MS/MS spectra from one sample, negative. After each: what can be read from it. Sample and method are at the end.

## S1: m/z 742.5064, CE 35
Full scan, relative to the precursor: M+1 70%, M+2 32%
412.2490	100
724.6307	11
Tentative formulas, best first: C47H68NO6- (59% of fragment height). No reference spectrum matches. Elutes at 104.6 min.

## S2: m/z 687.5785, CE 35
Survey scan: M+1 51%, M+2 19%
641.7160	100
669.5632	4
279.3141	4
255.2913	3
Likely inorganic or metal-containing ion. A better scan would help confirm this. (p = 0.78). Elutes at 104.8 min.

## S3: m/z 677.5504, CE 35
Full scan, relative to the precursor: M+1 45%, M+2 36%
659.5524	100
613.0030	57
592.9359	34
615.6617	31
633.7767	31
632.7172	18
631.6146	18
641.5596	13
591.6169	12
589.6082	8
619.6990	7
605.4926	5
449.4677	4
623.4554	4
Likely inorganic or metal-containing ion. (p = 0.65). Elutes at 104.8 min.

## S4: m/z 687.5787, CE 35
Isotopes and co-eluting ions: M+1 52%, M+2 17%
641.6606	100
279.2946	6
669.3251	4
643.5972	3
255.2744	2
Likely inorganic or metal-containing ion. A better scan would help confirm this. (p = 0.78). Elutes at 104.9 min.

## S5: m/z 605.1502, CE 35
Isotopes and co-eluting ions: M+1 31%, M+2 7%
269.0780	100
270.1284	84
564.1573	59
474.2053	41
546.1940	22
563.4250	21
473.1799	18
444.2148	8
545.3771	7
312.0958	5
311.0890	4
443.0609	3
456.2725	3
Ion formula probably C28H29O15-. A better scan would help confirm this. Much of the strong signal is not assigned to this ion. Elutes at 105.1 min.

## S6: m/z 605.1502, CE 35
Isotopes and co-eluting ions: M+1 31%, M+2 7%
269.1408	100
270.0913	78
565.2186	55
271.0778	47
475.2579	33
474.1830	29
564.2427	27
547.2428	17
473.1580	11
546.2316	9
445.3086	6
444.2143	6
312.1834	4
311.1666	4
Ion formula probably C28H29O15-. A better scan would help confirm this. Elutes at 105.2 min.

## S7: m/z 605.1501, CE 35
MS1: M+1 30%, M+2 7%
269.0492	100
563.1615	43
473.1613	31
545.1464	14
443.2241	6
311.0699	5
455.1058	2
Ion formula probably C28H29O15-. A better scan would help confirm this. Elutes at 105.2 min.

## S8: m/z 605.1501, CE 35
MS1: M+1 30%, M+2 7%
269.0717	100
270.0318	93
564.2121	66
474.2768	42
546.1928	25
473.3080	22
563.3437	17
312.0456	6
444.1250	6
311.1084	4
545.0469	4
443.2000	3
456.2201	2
Ion formula probably C28H29O15-. A better scan would help confirm this. Much of the strong signal is not assigned to this ion. Elutes at 105.2 min.

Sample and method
Listed for the study as a whole: Petroselinum crispum, blank sample
MS platform: LTQ-FT (Thermo Fisher Scientific)
Sample: treatment: greenhouse grown; organism: Petroselinum crispum; cultivar: Paramount; tissue: shoot
Dataset: LC-MS analysis of parsley
